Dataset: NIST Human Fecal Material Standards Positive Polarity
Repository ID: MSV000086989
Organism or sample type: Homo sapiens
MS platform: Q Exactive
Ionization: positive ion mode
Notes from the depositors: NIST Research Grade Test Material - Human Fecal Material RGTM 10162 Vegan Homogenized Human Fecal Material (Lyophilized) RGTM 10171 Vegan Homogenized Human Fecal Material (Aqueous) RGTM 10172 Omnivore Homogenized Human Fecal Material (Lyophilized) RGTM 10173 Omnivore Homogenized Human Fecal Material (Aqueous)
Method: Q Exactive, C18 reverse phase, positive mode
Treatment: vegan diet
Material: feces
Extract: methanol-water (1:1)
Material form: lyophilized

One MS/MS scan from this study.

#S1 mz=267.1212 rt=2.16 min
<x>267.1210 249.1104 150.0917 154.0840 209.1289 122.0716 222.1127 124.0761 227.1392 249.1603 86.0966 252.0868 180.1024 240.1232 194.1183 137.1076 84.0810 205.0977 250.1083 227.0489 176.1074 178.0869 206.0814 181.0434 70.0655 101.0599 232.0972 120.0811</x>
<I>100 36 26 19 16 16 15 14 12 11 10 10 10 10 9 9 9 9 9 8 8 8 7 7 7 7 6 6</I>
Neutral losses: H2O to 249.1104. Fragments with one fitting formula: 150.0917 C9H12NO+, 137.1076 C8H13N2+, 124.0761 C7H10NO+, 122.0716 C6H8N3+, 120.0811 C8H10N+, 101.0599 C5H9O2+, 86.0966 C5H12N+, 84.0810 C5H10N+, 70.0655 C4H8N+.
